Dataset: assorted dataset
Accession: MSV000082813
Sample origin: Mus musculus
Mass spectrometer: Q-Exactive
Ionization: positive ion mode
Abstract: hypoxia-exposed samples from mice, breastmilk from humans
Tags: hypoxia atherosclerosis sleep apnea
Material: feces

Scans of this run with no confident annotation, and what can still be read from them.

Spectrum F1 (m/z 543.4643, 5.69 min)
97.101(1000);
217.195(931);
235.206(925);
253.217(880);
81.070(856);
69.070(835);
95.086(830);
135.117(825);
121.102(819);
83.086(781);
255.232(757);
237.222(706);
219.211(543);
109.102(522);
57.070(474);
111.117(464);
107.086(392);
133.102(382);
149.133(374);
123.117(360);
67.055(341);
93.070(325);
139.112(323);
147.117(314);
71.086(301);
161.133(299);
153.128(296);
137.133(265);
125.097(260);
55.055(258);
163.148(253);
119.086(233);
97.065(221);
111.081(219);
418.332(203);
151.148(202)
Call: Small ions: 163.148 C12H19+, 161.133 C12H17+, 153.128 C10H17O+, 151.148 C11H19+, 149.133 C11H17+, 147.117 C11H15+, 139.112 C9H15O+, 137.133 C10H17+, 135.117 C10H15+, 133.102 C10H13+, 125.097 C8H13O+, 123.117 C9H15+, 121.102 C9H13+, 119.086 C9H11+, 111.117 C8H15+, 111.081 C7H11O+, 109.102 C8H13+, 107.086 C8H11+, 97.101 C7H13+, 97.065 C6H9O+, 95.086 C7H11+, 93.070 C7H9+, 83.086 C6H11+, 81.070 C6H9+, 71.086 C5H11+, 69.070 C5H9+, 67.055 C5H7+, 57.070 C4H9+, 55.055 C4H7+. Ranked ion formulas (unconfirmed): C32H63O6+ 0.47.

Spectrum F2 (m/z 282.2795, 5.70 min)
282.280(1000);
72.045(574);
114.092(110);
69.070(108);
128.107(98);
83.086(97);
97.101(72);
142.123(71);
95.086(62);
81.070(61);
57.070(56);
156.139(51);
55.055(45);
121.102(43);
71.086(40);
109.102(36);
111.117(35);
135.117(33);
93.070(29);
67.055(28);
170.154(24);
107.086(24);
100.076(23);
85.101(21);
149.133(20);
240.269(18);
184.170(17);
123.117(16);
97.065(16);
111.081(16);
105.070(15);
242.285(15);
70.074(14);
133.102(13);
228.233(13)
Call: A weak lead: FA 16:1 amide of dimethylamine, C18H35NO, [M+H]+.
Peak assignments: 55.055: C4H7+; 57.070: C4H9+; 67.055: C5H7+; 69.070: C5H9+; 71.086: C5H11+; 72.045: C3H6NO+; 81.070: C6H9+; 83.086: C6H11+; 93.070: C7H9+; 95.086: C7H11+; 97.101: C7H13+; 107.086: C8H11+; 109.102: C8H13+; 111.117: C8H15+; 114.092: C6H12NO+; 121.102: C9H13+; 128.107: C7H14NO+; 135.117: C10H15+; 142.123: C8H16NO+; 156.139: C9H18NO+; 170.154: C10H20NO+; 282.280: C18H36NO+ precursor

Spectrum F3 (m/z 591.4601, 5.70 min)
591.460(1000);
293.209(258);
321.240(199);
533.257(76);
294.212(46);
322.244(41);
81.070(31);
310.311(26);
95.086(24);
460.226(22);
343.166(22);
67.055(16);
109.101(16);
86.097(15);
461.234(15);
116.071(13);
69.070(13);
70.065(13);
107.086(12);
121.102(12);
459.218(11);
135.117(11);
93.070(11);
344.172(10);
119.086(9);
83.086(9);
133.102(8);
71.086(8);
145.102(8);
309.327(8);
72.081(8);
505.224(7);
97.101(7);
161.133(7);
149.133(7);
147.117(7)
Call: Ion C34H64NaO6+, likely [M+Na]+ of C34H64O6; structure open. This ion alone may not settle the call.
Peak assignments: 67.055: C5H7+; 69.070: C5H9+; 81.070: C6H9+; 93.070: C7H9+; 95.086: C7H11+; 107.086: C8H11+; 109.101: C8H13+; 121.102: C9H13+; 135.117: C10H15+; 293.209: C16H30NaO3+; 321.240: C18H34NaO3+; 591.460: C34H64NaO6+ precursor
